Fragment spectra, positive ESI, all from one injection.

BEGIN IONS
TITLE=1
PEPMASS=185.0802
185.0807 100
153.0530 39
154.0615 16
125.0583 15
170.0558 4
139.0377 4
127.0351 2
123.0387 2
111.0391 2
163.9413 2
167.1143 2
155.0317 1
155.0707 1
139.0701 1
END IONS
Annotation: [M+H]+ of C9H12O4; probably 3,4,5-Trimethoxyphenol, COc1cc(O)cc(OC)c1OC or a near isomer. This scan alone may not settle the call. Confidence 0.74. Retention 103 s.
Possible structures for C9H12O4 [M+H]+ (probability): 31% 3,4,5-Trimethoxyphenol, COc1cc(O)cc(OC)c1OC; 14% 2,4,5-trimethoxyphenol, COc1cc(OC)c(OC)cc1O; 4% 2,3,5-trimethoxyphenol, COc1cc(O)c(OC)c(OC)c1; 4% 2,4,6-Trimethoxyphenol, COc1cc(OC)c(O)c(OC)c1; 47% other
Peak formulas, by exact mass: 125.0583 = C7H9O2+; 139.0377 = C7H7O3+; 153.0530 = C8H9O3+; 154.0615 = C8H10O3+•; 170.0558 = C8H10O4+•; 185.0807 = C9H13O4+ precursor

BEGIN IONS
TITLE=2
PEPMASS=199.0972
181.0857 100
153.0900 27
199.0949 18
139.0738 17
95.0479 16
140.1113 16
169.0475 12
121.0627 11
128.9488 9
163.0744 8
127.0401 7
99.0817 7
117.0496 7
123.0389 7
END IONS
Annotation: Tentative composition C10H15O4+. Confidence 0.80. Retention 107 s.
Peak formulas, by exact mass: 95.0479 = C6H7O+; 139.0738 = C8H11O2+; 153.0900 = C9H13O2+; 163.0744 = C10H11O2+; 181.0857 = C10H13O3+; 199.0949 = C10H15O4+ precursor

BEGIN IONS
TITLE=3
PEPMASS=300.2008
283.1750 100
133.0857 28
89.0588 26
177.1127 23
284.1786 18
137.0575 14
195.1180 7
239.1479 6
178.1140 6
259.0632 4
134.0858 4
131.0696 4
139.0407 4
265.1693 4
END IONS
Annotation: Tentatively Hexaethylene glycol, OCCOCCOCCOCCOCCOCCO (C12H26O7, [M+NH4]+). This scan alone may not settle the call. Confidence 0.53. Retention 93 s.
Possible structures for C12H26O7 [M+NH4]+ (probability): 53% Hexaethylene glycol, OCCOCCOCCOCCOCCOCCO; 47% other
Peak formulas, by exact mass: 89.0588 = C4H9O2+; 133.0857 = C6H13O3+; 239.1479 = C10H23O6+; 283.1750 = C12H27O7+

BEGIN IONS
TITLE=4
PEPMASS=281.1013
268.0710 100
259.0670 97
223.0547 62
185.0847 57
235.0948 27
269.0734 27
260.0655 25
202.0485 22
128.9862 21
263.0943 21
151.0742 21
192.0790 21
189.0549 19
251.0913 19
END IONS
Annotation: Tentative composition C14H17O6+. This scan alone may not settle the call. Some main peaks are unassigned, so the spectrum may be mixed. Retention 118 s.

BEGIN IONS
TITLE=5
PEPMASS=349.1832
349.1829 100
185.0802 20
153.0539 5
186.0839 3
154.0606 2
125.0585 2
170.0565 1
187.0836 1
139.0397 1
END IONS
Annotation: Tentatively heptaethylene glycol, OCCOCCOCCOCCOCCOCCOCCO (C14H30O8, [M+Na]+). This ion alone may not settle the call. Confidence 0.53. Retention 120 s.
Peak formulas, by exact mass: 125.0585 = C7H9O2+; 153.0539 = C8H9O3+; 185.0802 = C9H13O4+; 349.1829 = C14H30NaO8+ precursor

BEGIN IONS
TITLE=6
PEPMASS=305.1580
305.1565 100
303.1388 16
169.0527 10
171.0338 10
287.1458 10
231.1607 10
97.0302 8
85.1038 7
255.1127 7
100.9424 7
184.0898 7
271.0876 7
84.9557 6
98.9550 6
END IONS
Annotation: Tentative composition C12H26NaO7+. This ion alone may not settle the call. Retention 89 s.

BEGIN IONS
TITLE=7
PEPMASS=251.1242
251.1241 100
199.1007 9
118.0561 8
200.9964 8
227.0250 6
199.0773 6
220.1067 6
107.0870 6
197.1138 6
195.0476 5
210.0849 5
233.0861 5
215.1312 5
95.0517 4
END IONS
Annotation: Tentative composition C12H20NaO4+. This scan alone may not settle the call. Retention 105 s.

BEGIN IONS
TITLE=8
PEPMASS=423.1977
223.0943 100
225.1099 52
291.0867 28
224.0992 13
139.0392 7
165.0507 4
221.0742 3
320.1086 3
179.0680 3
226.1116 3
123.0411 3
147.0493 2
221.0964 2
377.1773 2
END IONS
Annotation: Tentative composition C20H32NaO8+. This scan alone may not settle the call. Retention 80 s.

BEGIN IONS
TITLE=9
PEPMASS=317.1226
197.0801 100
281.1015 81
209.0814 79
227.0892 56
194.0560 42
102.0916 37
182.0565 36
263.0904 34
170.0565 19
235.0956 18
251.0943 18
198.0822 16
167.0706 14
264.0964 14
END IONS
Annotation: Ion formula C14H21O8+; adduct and structure open. This scan alone may not settle the call. Confidence 0.96. Retention 116 s.
Peak formulas, by exact mass: 170.0565 = C8H10O4+•; 182.0565 = C9H10O4+•; 194.0560 = C10H10O4+•; 197.0801 = C10H13O4+; 235.0956 = C13H15O4+; 263.0904 = C14H15O5+; 281.1015 = C14H17O6+

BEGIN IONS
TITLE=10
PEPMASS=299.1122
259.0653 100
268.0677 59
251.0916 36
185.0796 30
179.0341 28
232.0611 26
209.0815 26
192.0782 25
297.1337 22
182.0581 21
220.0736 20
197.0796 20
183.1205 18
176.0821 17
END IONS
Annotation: Tentative composition C14H19O7+. This ion alone may not settle the call. Retention 119 s.

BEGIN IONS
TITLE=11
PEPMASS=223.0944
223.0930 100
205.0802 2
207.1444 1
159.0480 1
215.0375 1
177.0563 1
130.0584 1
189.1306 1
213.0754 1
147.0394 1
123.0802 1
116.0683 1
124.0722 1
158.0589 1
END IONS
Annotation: Low-mass fragments fit 123.0802 C8H11O+. Retention 84 s.

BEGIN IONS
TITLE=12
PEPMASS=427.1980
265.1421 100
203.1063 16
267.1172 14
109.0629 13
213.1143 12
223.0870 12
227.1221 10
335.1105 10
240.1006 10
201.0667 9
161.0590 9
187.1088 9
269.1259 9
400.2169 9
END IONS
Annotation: Tentative composition C21H31O9+. This scan alone may not settle the call. Confidence 0.85. Retention 100 s.
Peak formulas, by exact mass: 161.0590 = C10H9O2+; 203.1063 = C13H15O2+; 265.1421 = C15H21O4+

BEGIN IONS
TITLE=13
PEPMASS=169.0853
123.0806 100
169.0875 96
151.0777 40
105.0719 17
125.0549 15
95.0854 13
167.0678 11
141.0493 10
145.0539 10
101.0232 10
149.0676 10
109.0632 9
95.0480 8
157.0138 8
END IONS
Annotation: Neutral losses: C2H2O3 to 95.0854. Low-mass fragments fit 123.0806 C8H11O+, 101.0232 C4H5O3+, 95.0854 C7H11+. Retention 114 s.

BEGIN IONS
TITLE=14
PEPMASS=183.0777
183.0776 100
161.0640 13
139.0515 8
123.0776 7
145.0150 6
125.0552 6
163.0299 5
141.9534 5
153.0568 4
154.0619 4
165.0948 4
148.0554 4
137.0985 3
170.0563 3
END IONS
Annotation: Tentative composition C6H16O4P+. This scan alone may not settle the call. Retention 122 s.

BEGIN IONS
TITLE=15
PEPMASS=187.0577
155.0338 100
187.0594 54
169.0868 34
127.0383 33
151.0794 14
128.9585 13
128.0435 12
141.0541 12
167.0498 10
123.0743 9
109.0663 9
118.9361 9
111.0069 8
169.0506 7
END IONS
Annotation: Neutral losses: HCl to 151.0794. Low-mass fragments fit 141.0541 C7H9O3+, 127.0383 C6H7O3+, 111.0069 C5H3O3+. Retention 93 s.

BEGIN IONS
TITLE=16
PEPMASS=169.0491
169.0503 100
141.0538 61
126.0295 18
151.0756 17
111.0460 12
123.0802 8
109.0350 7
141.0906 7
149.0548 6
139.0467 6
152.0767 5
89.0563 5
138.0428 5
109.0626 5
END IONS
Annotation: Neutral losses: CO to 141.0538. Retention 83 s.

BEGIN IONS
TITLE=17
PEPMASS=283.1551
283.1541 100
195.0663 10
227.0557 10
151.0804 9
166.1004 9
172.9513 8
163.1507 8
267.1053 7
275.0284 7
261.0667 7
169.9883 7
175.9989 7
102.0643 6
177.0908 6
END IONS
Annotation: Tentative composition C15H23O5+. This scan alone may not settle the call. Retention 87 s.

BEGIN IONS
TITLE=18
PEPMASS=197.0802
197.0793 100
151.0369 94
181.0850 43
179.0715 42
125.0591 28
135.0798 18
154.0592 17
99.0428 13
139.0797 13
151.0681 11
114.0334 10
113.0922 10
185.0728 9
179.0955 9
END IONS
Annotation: Ion formula C10H13O4+; adduct and structure open. This scan alone may not settle the call. Retention 110 s.

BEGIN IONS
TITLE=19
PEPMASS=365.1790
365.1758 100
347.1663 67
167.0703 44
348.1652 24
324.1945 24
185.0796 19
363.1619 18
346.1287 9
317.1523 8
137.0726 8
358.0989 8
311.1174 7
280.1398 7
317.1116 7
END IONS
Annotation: Neutral losses: H2O to 347.1663. Low-mass fragments fit 167.0703 C9H11O3+. Retention 112 s.

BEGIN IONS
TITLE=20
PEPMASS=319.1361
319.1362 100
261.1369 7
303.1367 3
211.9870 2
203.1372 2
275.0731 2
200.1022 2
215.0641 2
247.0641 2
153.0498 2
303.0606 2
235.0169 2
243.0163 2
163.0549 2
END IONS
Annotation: Tentative composition C12H24NaO8+. This scan alone may not settle the call. Retention 105 s.

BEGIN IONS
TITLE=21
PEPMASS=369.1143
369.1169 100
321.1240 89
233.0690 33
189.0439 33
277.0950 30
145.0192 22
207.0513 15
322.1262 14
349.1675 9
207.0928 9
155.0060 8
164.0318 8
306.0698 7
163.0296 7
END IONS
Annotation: Not annotated. Retention 103 s.

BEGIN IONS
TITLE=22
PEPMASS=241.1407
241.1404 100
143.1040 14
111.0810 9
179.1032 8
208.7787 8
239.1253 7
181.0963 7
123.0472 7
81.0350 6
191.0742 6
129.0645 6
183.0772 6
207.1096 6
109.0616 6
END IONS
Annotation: Tentative composition C11H22NaO4+. This scan alone may not settle the call. Retention 111 s.

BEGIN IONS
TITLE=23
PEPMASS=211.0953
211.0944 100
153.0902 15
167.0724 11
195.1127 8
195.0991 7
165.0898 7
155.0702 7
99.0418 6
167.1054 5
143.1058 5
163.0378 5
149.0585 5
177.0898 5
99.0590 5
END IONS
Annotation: Neutral losses: CO2 to 167.1054, CH2O2 to 165.0898. Low-mass fragments fit 155.0702 C8H11O3+. Retention 100 s.

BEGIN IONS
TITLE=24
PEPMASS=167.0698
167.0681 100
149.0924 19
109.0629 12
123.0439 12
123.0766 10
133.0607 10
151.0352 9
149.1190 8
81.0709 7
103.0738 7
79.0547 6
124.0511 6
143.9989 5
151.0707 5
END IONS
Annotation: Ion formula C9H11O3+; adduct and structure open. This scan alone may not settle the call. Retention 115 s.

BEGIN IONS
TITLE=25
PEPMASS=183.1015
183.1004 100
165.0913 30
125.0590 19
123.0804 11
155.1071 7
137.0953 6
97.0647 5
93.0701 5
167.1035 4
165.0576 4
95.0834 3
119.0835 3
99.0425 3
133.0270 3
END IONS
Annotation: Ion formula C10H15O3+; adduct and structure open. This scan alone may not settle the call. Retention 78 s.

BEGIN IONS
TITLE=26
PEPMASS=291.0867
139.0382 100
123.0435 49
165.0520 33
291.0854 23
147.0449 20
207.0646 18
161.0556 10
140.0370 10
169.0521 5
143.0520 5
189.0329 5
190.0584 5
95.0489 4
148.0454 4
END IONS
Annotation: Ion formula C15H15O6+; adduct and structure open. This scan alone may not settle the call. Confidence 0.98. Retention 95 s.
Possible structures for C15H14O6 [M+H]+ (probability): 23% epicatechin, Oc1cc(O)c2c(c1)OC(c1ccc(O)c(O)c1)C(O)C2; 4% O=C1C=CC(C2Oc3cc(O)cc(O)c3CC2O)CC1=O; 73% other
Peak formulas, by exact mass: 95.0489 = C6H7O+; 123.0435 = C7H7O2+; 139.0382 = C7H7O3+; 207.0646 = C11H11O4+; 291.0854 = C15H15O6+ precursor

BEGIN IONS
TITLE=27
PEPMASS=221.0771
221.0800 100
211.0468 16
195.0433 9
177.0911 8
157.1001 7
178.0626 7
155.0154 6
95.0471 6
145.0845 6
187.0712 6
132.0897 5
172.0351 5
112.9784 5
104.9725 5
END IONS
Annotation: Unknown. Retention 105 s.

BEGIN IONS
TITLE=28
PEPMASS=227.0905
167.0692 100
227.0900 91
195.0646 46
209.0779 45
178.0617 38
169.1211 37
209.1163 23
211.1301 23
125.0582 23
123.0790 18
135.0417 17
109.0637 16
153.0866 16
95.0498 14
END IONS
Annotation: Ion formula C11H15O5+; adduct and structure open. This scan alone may not settle the call. Retention 117 s.

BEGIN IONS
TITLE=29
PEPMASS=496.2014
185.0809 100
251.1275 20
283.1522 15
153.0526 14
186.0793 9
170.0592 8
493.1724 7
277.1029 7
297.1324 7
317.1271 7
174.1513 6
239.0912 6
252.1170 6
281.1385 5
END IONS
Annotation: Likely formula C20H30O13 ([M+NH4]+, ion C20H34NO13+). Confidence 0.83. Retention 109 s.
Peak formulas, by exact mass: 170.0592 = C11H8NO+; 185.0809 = C9H13O4+; 239.0912 = C12H15O5+; 251.1275 = C14H19O4+; 283.1522 = C15H23O5+; 297.1324 = C15H21O6+
